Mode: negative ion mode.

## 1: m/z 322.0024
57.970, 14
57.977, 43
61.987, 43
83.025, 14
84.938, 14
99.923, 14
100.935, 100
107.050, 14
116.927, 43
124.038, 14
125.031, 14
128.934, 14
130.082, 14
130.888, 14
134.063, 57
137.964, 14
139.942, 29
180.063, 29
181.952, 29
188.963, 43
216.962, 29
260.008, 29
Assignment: Likely inorganic or metal-containing ion. It comes off at 222 s.

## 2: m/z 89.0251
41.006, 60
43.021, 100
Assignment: Composition C3H5O3-; not identified further. A better scan would help confirm this. It comes off at 226 s.

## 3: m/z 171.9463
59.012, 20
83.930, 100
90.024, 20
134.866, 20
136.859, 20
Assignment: Likely inorganic or metal-containing ion. The spectrum may be mixed. It comes off at 226 s.

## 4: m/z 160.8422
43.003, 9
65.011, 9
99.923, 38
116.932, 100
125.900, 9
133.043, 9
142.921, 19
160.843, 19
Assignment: Likely inorganic or metal-containing ion. A better scan would help confirm this. It comes off at 225 s.

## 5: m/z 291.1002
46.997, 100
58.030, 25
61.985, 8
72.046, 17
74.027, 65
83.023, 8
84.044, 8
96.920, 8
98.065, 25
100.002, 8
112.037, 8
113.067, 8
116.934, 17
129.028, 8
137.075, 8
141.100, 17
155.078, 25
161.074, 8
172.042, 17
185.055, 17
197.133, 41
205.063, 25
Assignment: By mass alone: 72.046 C3H6NO-, 58.030 C2H4NO-. No formula scored well. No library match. It comes off at 222 s.

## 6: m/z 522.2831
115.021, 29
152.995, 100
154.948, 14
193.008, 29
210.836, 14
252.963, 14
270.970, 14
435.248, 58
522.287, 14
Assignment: Probably LPS 18:1, C24H46NO9P, as [M-H]-. The spectrum may be mixed. It comes off at 226 s.
Peak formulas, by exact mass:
152.995: C3H6O5P-
193.008: C9H6O3P-
522.287: C24H45NO9P- precursor

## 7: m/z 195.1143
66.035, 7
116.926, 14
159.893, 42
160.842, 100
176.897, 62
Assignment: Best ion formula, uncertain: C10H15N2O2-. Another ion of the same compound would help confirm this. Much of the strong signal is not assigned to this ion. The spectrum may be mixed. It comes off at 225 s.

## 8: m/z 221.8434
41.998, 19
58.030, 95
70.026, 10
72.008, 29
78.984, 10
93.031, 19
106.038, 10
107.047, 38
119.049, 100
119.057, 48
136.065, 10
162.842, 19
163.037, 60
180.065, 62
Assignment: No formula scored well. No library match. The spectrum may be mixed. It comes off at 225 s.

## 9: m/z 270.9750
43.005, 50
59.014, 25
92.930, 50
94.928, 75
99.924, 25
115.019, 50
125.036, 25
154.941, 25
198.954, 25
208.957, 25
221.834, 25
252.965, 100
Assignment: Likely inorganic or metal-containing ion. The spectrum may be mixed. It comes off at 226 s.

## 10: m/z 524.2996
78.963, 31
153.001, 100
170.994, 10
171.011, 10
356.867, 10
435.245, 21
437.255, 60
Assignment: Best ion formula, uncertain: C24H47NO9P-. A better scan would help confirm this. Much of the strong signal is not assigned to this ion. It comes off at 227 s.

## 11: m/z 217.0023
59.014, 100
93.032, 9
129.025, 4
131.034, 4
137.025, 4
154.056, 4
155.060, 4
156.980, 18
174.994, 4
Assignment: Precursor loses C2H4O2 to 156.980. By mass alone: 59.014 C2H3O2-. Candidate ion formulas, none certain: C5H5N4O4S-, score 0.12; C6H6N2O5P-, score 0.11. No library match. It comes off at 223 s.

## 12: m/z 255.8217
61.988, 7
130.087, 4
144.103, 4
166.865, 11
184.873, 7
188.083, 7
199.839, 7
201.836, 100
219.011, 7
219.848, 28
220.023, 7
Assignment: Likely inorganic or metal-containing ion. The spectrum may be mixed. It comes off at 226 s.

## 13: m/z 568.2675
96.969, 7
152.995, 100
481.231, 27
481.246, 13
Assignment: Tentatively the lipid LPS 22:6 (C28H44NO9P, [M-H]-). The spectrum may be mixed. It comes off at 226 s.
Peak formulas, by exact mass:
96.969: H2O4P-
152.995: C3H6O5P-

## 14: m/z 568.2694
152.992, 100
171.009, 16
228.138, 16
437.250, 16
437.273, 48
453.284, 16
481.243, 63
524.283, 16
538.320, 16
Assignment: Best ion formula, uncertain: C28H43NO9P-. The spectrum may be mixed. It comes off at 227 s.

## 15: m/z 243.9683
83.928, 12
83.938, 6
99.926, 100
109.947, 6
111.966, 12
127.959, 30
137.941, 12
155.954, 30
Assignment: Likely inorganic or metal-containing ion. It comes off at 227 s.

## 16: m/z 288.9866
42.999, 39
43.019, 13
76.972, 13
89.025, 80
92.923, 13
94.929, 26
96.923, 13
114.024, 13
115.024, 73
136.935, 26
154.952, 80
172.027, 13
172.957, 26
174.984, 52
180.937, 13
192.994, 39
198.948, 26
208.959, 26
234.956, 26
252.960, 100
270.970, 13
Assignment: Likely inorganic or metal-containing ion. It comes off at 226 s.

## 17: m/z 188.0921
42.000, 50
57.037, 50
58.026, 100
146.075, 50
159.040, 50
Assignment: Ion C8H14NO4-, likely [M-H]- of C8H15NO4; structure open. Much of the strong signal is not assigned to this ion. It comes off at 220 s.

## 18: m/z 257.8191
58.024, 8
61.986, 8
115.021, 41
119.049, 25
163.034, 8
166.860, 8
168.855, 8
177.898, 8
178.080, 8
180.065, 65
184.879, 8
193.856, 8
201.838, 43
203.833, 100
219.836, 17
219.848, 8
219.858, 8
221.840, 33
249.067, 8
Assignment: Likely inorganic or metal-containing ion. A better scan would help confirm this. It comes off at 225 s.

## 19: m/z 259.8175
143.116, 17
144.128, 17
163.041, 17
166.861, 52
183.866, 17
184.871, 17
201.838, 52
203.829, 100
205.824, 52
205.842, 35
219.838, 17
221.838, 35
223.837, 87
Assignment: Likely inorganic or metal-containing ion. The spectrum may be mixed. It comes off at 226 s.

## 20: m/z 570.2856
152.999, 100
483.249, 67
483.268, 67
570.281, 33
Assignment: Probably LPS 22:5, C28H46NO9P, as [M-H]-. It comes off at 228 s.
Peak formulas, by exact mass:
483.249: C25H40O7P-
570.281: C28H45NO9P- precursor

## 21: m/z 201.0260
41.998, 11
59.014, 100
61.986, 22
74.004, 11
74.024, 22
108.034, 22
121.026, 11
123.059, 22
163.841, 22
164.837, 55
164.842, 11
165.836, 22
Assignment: By mass alone: 74.024 C2H4NO2-, 59.014 C2H3O2-. Commonly read as 74.024 (glycinate), though other structures fit. No formula scored well. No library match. It comes off at 223 s.

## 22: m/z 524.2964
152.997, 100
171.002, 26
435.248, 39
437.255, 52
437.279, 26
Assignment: Probably LPS 18:0, C24H48NO9P, as [M-H]-. The spectrum may be mixed. It comes off at 227 s.
Peak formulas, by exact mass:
152.997: C3H6O5P-

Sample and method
Organism or sample type: Homo sapiens
Instrument: ABI Sciex 6600 TripleTOF
This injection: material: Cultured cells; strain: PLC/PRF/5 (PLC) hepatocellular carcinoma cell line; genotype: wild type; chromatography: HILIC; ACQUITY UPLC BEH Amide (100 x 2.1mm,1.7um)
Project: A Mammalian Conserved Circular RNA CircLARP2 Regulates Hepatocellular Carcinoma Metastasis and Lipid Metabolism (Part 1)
